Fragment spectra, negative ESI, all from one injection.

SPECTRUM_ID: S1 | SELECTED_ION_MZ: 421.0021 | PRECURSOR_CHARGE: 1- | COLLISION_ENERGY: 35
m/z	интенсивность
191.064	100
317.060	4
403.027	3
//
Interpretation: Candidate ion formulas, none certain: C15H13BrF3N2O4- (score 0.86, explains 71%). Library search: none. It comes off at 14.7 min.

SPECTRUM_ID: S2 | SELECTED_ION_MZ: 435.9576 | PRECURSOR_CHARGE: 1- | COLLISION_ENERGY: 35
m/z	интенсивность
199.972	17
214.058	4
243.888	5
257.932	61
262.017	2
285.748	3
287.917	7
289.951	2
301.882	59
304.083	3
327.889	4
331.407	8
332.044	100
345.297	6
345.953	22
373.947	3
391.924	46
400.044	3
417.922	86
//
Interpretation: Reads as inorganic or metal-containing ion. It comes off at 14.9 min.

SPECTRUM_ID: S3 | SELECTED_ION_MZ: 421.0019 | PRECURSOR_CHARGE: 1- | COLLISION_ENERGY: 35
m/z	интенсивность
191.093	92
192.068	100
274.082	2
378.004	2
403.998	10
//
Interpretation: Candidate ion formulas, none certain: C15H13BrF3N2O4- (score 0.89, explains 82%). The first would be C15H14BrF3N2O4 as [M-H]-. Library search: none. It comes off at 14.8 min.

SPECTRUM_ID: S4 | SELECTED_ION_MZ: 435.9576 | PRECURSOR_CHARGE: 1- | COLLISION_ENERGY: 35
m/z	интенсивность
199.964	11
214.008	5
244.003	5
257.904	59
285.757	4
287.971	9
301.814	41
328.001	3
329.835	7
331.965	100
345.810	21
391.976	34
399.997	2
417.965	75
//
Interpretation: Reads as inorganic or metal-containing ion. It comes off at 15.0 min.

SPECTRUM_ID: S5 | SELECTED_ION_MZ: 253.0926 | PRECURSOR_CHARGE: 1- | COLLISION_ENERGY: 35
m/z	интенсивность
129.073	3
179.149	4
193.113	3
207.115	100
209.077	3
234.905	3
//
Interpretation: Ion formula probably C9H17O8-. Much of the strong signal is not assigned to this ion. It comes off at 14.7 min.

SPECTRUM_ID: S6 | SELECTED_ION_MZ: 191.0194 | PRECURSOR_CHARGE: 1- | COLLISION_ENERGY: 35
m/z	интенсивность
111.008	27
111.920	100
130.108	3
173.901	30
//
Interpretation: Reads as inorganic or metal-containing ion. This scan alone may not settle the call. The spectrum may be mixed. It comes off at 15.0 min.

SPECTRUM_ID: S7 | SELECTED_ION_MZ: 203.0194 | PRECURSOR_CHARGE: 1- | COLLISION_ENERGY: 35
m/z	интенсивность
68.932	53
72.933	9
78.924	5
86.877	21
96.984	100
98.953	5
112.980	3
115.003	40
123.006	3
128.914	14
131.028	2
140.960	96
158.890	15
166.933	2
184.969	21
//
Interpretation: Reads as inorganic or metal-containing ion. It comes off at 14.6 min.

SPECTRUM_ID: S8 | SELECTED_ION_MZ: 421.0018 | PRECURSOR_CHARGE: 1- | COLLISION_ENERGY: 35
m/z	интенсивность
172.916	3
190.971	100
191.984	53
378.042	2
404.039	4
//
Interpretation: Reads as inorganic or metal-containing ion. It comes off at 14.9 min.

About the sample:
Listed for the study as a whole: Petroselinum crispum, blank sample
Acquired on: LTQ-FT (Thermo Fisher Scientific)
Run details: tissue: shoot; cultivar: Paramount; treatment: cultivation shelf grown, 34S labeled; organism: Petroselinum crispum
Data set: LC-MS analysis of parsley
Accession: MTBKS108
